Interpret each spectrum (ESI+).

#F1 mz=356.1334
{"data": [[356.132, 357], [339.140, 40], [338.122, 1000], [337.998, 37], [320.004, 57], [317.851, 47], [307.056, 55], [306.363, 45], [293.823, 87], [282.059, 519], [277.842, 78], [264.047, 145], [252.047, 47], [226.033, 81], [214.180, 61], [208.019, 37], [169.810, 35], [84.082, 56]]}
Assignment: Mass differences fit H2O to 338.122. Formula candidates: C20H22NO3S+ 0.58; C14H23NNaO8+ 0.19. The first would be C20H21NO3S as [M+H]+. If C20H22NO3S+: fragment formulas: 338.122 C20H20NO2S+, 282.059 C16H12NO2S+, 252.047 C15H10NOS+, 226.033 C13H8NOS+, 84.082 C5H10N+. Elutes at 6.0 min.

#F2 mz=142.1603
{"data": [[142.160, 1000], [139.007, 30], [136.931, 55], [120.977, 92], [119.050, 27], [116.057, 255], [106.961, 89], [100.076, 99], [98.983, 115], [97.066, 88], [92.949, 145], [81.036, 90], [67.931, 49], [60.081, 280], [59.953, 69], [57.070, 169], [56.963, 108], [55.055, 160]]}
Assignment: Ion formula probably C9H20N+. Elutes at 5.0 min.

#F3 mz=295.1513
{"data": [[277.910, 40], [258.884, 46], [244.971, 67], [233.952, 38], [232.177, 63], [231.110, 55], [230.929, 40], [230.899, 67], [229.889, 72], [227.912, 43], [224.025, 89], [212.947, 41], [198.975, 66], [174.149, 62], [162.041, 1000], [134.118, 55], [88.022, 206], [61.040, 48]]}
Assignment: Formula candidates: C12H27N2O2S2+ 0.11. Elutes at 6.1 min.

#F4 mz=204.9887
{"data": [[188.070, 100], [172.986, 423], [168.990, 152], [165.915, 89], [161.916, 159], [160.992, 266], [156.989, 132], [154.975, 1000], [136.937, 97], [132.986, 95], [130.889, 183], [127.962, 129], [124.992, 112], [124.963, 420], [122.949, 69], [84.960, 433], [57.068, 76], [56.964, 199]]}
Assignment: Likely inorganic or metal-containing ion. This scan alone may not settle the call. (p = 0.75). Elutes at 6.9 min.

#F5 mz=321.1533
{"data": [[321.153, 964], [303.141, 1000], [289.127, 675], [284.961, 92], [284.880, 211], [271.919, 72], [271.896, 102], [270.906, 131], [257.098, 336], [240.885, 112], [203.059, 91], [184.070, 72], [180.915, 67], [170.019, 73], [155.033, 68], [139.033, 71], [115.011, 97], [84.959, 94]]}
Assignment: Mass differences fit H2O to 303.141, CH4O to 289.127. Elutes at 6.1 min.

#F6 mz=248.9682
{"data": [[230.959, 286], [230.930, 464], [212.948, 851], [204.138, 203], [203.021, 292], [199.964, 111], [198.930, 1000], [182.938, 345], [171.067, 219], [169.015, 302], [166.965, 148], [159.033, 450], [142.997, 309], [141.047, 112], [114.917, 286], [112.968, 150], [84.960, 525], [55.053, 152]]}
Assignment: Likely inorganic or metal-containing ion. This scan alone may not settle the call. (p = 0.77). Elutes at 5.4 min.

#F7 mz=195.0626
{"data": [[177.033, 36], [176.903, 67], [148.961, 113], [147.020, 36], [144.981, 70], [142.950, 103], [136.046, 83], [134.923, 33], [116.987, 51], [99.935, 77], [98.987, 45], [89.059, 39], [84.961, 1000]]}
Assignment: Ion formula probably C8H12NaO4+. This spectrum alone may not be enough to confirm it. Much of the strong signal is not assigned to this ion. Elutes at 6.4 min.

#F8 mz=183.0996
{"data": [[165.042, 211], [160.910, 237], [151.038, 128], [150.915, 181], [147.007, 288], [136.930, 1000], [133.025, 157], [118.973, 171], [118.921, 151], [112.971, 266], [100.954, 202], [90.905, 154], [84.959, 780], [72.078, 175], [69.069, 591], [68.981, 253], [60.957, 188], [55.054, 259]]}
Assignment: No confident match or formula. Elutes at 6.1 min.

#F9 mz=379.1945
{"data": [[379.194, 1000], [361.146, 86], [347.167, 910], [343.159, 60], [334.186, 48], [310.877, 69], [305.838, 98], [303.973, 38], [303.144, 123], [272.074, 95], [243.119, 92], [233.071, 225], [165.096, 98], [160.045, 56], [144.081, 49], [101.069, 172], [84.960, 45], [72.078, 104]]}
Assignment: Ion formula probably C22H24FN4O+. (p = 0.55). Elutes at 6.7 min.
Peaks:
379.194 C22H24FN4O+ (precursor)
347.167 C21H20FN4+
303.144 C21H18FN+•
243.119 C16H16FO+
233.071 C15H9N2O+
165.096 C10H12FN+•

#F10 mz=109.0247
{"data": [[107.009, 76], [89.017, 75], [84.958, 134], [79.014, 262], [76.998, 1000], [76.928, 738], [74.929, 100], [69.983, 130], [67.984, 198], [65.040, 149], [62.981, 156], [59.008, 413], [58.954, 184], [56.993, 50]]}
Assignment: Mass differences fit CH2O to 79.014, CH4O to 76.998. Elutes at 6.5 min.

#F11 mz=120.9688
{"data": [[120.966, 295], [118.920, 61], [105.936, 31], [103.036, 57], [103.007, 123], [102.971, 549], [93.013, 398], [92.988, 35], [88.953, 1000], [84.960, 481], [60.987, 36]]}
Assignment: Likely inorganic or metal-containing ion. (p = 0.80). Elutes at 5.7 min.

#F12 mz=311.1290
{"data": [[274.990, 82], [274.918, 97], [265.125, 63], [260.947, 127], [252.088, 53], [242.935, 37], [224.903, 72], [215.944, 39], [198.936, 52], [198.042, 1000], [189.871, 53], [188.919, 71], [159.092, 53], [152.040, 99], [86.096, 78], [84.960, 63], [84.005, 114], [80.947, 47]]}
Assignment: No confident match or formula. Elutes at 6.2 min.

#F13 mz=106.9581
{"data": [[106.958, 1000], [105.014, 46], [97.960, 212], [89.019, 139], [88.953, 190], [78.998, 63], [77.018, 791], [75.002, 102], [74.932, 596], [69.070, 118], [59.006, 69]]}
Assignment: Mass differences fit CH4O to 74.932. Elutes at 6.1 min.

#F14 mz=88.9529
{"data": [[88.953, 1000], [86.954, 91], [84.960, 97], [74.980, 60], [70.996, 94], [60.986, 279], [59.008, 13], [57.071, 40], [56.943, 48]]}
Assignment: Likely inorganic or metal-containing ion. (p = 0.80). Elutes at 7.3 min.

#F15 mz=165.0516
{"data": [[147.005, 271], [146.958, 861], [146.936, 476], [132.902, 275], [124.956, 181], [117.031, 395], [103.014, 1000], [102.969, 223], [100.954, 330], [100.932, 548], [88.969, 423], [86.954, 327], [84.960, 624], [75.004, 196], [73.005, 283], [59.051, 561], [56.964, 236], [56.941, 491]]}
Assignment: Not annotated. Elutes at 5.2 min.

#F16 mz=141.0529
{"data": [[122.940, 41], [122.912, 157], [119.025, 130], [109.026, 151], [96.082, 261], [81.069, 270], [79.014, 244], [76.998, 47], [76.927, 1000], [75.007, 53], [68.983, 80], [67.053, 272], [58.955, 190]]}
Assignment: Mass differences fit CH4O to 109.026, C2H2O3 to 67.053. Elutes at 5.3 min.

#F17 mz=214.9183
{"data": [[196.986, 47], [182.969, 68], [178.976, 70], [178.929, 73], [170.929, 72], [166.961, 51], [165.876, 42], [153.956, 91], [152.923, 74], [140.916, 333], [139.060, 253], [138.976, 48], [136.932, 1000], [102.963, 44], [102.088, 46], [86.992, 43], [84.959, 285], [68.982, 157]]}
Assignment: Likely inorganic or metal-containing ion. (p = 0.80). Elutes at 6.1 min.

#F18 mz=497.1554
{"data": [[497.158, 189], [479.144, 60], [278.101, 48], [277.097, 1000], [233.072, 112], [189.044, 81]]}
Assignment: Formula candidates: C29H25N2O4S+ 0.33; C25H25N2O9+ 0.18. Elutes at 5.6 min.

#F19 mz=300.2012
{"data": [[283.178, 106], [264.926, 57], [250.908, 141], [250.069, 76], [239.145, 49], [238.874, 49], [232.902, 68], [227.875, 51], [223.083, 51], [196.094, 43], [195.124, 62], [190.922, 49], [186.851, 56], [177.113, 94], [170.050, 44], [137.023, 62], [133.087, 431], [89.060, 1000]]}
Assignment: [M+NH4]+ of C12H26O7; best candidate, uncertain: Hexaethylene glycol, OCCOCCOCCOCCOCCOCCO. (p = 0.56). Elutes at 6.3 min.
Peaks:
195.124 C8H19O5+
89.060 C4H9O2+
Structure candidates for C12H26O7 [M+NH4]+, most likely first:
56% Hexaethylene glycol, OCCOCCOCCOCCOCCOCCO
44% something else

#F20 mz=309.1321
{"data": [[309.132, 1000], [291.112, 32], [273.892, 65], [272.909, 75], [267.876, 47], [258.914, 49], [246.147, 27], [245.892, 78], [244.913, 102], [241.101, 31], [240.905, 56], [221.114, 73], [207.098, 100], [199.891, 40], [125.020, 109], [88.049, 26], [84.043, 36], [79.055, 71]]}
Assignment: Ion formula probably C14H22NaO6+. Elutes at 7.1 min.

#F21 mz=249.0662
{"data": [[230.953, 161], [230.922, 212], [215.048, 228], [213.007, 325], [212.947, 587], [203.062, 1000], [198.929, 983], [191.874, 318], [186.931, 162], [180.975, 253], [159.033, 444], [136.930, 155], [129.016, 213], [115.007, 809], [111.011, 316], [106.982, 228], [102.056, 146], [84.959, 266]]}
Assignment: Unknown. Elutes at 5.2 min.

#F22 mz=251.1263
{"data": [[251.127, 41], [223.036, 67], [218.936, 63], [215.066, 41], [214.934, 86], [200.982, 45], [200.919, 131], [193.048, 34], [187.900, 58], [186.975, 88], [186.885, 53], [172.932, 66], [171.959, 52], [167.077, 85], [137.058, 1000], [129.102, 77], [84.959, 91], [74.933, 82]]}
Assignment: Ion formula probably C12H20NaO4+. (p = 0.53). Elutes at 6.1 min.
Peaks:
251.127 C12H20NaO4+ (precursor)
137.058 C6H10NaO2+

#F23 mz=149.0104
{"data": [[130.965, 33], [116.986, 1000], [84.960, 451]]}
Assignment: Likely inorganic or metal-containing ion. (p = 0.80). Elutes at 6.8 min.

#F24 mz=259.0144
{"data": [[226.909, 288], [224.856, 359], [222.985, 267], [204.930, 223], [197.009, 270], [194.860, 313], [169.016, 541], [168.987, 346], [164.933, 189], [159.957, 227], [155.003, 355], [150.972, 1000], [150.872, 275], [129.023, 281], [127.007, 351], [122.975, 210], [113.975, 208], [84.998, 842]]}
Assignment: Formula candidates: C7H7N4O5S+ 0.26. Elutes at 5.6 min.

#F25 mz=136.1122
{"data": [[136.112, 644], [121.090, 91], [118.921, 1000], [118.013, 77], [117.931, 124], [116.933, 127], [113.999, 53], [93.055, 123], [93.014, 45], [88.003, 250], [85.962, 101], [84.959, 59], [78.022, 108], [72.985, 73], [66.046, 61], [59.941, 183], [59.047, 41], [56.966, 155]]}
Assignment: Ion formula probably C9H14N+. Much of the strong signal is not assigned to this ion. Elutes at 5.3 min.

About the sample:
Instrument: 6545 Q-TOF LC/MS
Run type: pooled QC
Project: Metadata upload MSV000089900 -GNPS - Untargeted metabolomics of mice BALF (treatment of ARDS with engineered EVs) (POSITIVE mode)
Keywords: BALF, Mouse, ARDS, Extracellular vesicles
